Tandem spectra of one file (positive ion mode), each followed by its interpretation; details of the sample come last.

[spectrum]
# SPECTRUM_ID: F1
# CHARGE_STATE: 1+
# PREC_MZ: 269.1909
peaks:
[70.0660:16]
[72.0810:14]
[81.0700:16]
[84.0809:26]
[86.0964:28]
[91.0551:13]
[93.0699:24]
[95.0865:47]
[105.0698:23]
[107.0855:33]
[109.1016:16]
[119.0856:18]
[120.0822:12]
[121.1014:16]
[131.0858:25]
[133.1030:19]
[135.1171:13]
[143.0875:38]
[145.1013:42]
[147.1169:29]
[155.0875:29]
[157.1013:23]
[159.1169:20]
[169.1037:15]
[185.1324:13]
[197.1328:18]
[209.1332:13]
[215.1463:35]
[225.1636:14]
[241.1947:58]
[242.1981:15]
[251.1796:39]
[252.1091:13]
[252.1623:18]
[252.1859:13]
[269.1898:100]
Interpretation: Neutral losses: H2O to 251.1796. By mass alone: 159.1169 C12H15+, 157.1013 C12H13+, 147.1169 C11H15+, 145.1013 C11H13+, 135.1171 C10H15+, 131.0858 C10H11+, 121.1014 C9H13+, 119.0856 C9H11+, 109.1016 C8H13+, 107.0855 C8H11+, 105.0698 C8H9+, 95.0865 C7H11+, 93.0699 C7H9+, 91.0551 C7H7+, 81.0700 C6H9+. RT = 2.7 min

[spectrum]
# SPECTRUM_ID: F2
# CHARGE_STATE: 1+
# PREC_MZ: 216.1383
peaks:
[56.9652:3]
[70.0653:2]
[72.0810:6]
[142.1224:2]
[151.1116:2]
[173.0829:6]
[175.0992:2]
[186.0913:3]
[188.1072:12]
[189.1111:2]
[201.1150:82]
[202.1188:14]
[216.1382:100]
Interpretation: Likely formula C14H17NO ([M+H]+, ion C14H18NO+). Estimated probability 0.89. RT = 2.7 min.
Chance of each structure for C14H17NO [M+H]+: 6-methoxy-4a-methyl-1,2,3,4-tetrahydrocarbazole, COc1ccc2c(c1)C1(C)CCCCC1=N2: 0.06; 7-methoxy-9-methyl-1,2,3,4-tetrahydrocarbazole, COc1ccc2c3c(n(C)c2c1)CCCC3: 0.05; 8-methoxy-5-methyl-2,3,4,9-tetrahydro-1H-carbazole, COc1ccc(C)c2c3c([nH]c12)CCCC3: 0.05; COc1cc2c3c(c1)c(C)c(C)n3CCC2: 0.04; 8-methoxy-9-methyl-1,2,3,4-tetrahydrocarbazole, COc1cccc2c3c(n(C)c12)CCCC3: 0.04; none of these: 0.76
Fragment ions: 216.1382 = C14H18NO+ (precursor); 201.1150 = C13H15NO+•; 188.1072 = C12H14NO+ loss of C2H4; 72.0810 = C4H10N+

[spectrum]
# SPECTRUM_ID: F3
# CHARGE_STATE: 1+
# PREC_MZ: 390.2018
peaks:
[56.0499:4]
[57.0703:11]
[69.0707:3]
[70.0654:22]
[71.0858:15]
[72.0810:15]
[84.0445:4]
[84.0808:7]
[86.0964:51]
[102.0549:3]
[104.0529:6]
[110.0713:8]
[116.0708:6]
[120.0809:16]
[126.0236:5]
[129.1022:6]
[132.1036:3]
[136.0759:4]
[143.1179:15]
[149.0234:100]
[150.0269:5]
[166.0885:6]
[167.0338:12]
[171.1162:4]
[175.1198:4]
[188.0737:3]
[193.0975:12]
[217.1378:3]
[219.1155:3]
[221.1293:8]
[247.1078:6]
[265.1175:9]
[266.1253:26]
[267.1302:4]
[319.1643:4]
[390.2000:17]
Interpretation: Best ion formula, uncertain: C20H28N3O5+. This ion alone may not settle the call. Estimated probability 0.75. RT = 2.6 min.
Fragment ions: 390.2000 = C20H28N3O5+ (precursor); 266.1253 = C13H18N2O4+•; 265.1175 = C13H17N2O4+; 247.1078 = C13H15N2O3+; 221.1293 = C12H17N2O2+; 193.0975 = C10H13N2O2+; 167.0338 = C8H7O4+; 149.0234 = C8H5O3+; 143.1179 = C7H15N2O+; 136.0759 = C8H10NO+; 129.1022 = C6H13N2O+; 120.0809 = C8H10N+; 116.0708 = C5H10NO2+; 110.0713 = C5H8N3+; 86.0964 = C5H12N+; 84.0808 = C5H10N+; 72.0810 = C4H10N+; 71.0858 = C5H11+; 70.0654 = C4H8N+; 57.0703 = C4H9+

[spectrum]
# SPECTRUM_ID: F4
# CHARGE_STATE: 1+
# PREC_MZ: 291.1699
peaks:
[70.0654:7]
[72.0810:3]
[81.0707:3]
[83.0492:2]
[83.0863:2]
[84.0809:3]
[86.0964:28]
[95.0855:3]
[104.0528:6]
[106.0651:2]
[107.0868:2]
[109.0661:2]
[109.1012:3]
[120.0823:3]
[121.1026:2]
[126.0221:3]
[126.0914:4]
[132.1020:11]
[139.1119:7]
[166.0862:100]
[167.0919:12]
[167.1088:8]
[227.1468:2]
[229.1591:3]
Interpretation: Formula candidates: C16H23N2O3+, score 0.32. By mass alone: 86.0964 C5H12N+, 70.0654 C4H8N+. RT = 2.6 min

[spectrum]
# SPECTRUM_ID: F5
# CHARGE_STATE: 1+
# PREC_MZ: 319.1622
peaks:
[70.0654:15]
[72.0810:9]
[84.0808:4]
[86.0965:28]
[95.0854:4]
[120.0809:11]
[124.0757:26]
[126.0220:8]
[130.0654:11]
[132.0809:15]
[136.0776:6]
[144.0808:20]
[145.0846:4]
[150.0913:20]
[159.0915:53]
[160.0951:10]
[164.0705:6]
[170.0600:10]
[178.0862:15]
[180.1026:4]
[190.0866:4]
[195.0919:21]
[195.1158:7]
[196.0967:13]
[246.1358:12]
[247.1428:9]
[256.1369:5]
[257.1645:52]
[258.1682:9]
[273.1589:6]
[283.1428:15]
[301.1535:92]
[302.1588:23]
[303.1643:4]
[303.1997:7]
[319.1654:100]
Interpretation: By mass alone: 132.0809 C9H10N+, 120.0809 C8H10N+, 86.0965 C5H12N+, 72.0810 C4H10N+, 70.0654 C4H8N+. RT = 2.6 min

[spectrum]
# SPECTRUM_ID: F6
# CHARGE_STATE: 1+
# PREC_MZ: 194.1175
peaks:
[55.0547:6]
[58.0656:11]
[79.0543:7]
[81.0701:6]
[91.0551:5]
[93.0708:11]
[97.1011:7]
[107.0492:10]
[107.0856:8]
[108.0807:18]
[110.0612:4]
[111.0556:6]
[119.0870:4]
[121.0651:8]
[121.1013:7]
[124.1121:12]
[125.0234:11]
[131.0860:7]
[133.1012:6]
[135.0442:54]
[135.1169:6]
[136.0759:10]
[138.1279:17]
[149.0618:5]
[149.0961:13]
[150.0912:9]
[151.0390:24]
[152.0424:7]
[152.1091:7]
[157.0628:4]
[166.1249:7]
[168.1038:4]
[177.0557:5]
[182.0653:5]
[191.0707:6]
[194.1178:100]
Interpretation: Likely formula C11H15NO2 ([M+H]+, ion C11H16NO2+). This scan alone may not settle the call. Estimated probability 0.79. RT = 2.6 min.
Chance of each structure: isoproterenol, CC(C)NCC(O)c1ccc(O)c(O)c1 as [M+H-H2O]+: 0.14; 1,3-Benzodioxolylbutanamine, CCC(N)Cc1ccc2c(c1)OCO2 as [M+H]+: 0.03; 4,4-bis(prop-2-enyl)piperidine-2,6-dione, C=CCC1(CC=C)CC(=O)NC(=O)C1 as [M+H]+: 0.03; none of these: 0.80
Fragment ions: 194.1178 = C11H16NO2+ (precursor); 150.0912 = C9H12NO+ loss of C2H4O; 149.0961 = C10H13O+ loss of CH3NO; 138.1279 = C9H16N+ loss of C2O2; 136.0759 = C8H10NO+ loss of C3H6O; 135.1169 = C10H15+ loss of CHNO2; 135.0442 = C8H7O2+ loss of C3H9N; 133.1012 = C10H13+ loss of CH3NO2; 131.0860 = C10H11+ loss of CH5NO2; 124.1121 = C8H14N+ loss of C3H2O2; 121.1013 = C9H13+ loss of C2H3NO2; 121.0651 = C8H9O+ loss of C3H7NO; 108.0807 = C7H10N+ loss of C4H6O2; 107.0856 = C8H11+ loss of C3H5NO2; 107.0492 = C7H7O+ loss of C4H9NO; 97.1011 = C7H13+ loss of C4H3NO2; 93.0708 = C7H9+; 91.0551 = C7H7+; 81.0701 = C6H9+; 79.0543 = C6H7+; 58.0656 = C3H8N+; 55.0547 = C4H7+

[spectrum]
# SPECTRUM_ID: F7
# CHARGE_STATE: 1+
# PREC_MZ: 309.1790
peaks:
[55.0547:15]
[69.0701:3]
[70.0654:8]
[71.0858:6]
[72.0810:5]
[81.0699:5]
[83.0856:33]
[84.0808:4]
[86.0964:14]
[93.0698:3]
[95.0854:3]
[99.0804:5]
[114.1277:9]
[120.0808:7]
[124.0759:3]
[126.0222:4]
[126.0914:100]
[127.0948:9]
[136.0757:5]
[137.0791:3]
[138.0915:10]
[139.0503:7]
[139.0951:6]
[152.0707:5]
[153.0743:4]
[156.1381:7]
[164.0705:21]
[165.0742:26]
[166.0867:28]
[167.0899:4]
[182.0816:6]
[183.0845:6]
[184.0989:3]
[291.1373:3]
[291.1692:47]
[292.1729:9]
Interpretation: Best ion formula, uncertain: C16H25N2O4+. The call may need more than this one scan. Estimated probability 0.55. RT = 2.6 min.
Fragment ions: 291.1692 = C16H23N2O3+ loss of H2O; 182.0816 = C9H12NO3+; 166.0867 = C9H12NO2+; 164.0705 = C9H10NO2+; 156.1381 = C9H18NO+; 152.0707 = C8H10NO2+; 139.0503 = C6H7N2O2+; 138.0915 = C8H12NO+; 136.0757 = C8H10NO+; 126.0914 = C7H12NO+; 120.0808 = C8H10N+; 114.1277 = C7H16N+; 99.0804 = C6H11O+; 86.0964 = C5H12N+; 83.0856 = C6H11+; 81.0699 = C6H9+; 72.0810 = C4H10N+; 71.0858 = C5H11+; 70.0654 = C4H8N+; 55.0547 = C4H7+

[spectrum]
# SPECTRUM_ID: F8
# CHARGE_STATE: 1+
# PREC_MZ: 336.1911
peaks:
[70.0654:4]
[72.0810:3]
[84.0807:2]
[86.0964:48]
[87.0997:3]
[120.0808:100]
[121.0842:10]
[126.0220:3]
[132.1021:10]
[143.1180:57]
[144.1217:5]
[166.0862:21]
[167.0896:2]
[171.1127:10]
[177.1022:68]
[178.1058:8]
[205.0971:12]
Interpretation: [M+H]+ of C17H25N3O4; a weak lead is Gly-Leu-Phe, CC(C)CC(NC(=O)CN)C(=O)NC(Cc1ccccc1)C(=O)O or something close to it. Likely class: Carboxylic acids and derivatives. Estimated probability 0.52. RT = 2.6 min.
Chance of each structure for C17H25N3O4 [M+H]+: Gly-Leu-Phe, CC(C)CC(NC(=O)CN)C(=O)NC(Cc1ccccc1)C(=O)O: 0.29; Gly-Phe-Leu, CC(C)CC(NC(=O)C(Cc1ccccc1)NC(=O)CN)C(=O)O: 0.05; Gly-Phe-Ile, CCC(C)C(NC(=O)C(Cc1ccccc1)NC(=O)CN)C(=O)O: 0.05; Gly-Ile-Phe, CCC(C)C(NC(=O)CN)C(=O)NC(Cc1ccccc1)C(=O)O: 0.05; none of these: 0.56
Fragment ions: 205.0971 = C11H13N2O2+; 177.1022 = C10H13N2O+; 171.1127 = C8H15N2O2+; 166.0862 = C9H12NO2+; 143.1180 = C7H15N2O+; 132.1021 = C6H14NO2+; 120.0808 = C8H10N+; 86.0964 = C5H12N+; 70.0654 = C4H8N+

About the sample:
Sample origin: Mus musculus
MS platform: Q-Exactive
Preparation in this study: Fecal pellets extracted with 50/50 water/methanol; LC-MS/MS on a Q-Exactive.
Setting: On counter
Latitude and longitude as deposited: 32.84 N, 117.26 W
Extract: 50/50 water/methanol
Material: feces
Genotype: LDLR knockout
Dose: 8 weeks
Medium: high-fat diet
Treatment: room air control
Time: collection 5
Cage: 3
Project: Mouse Fecal Metabolites
Accession: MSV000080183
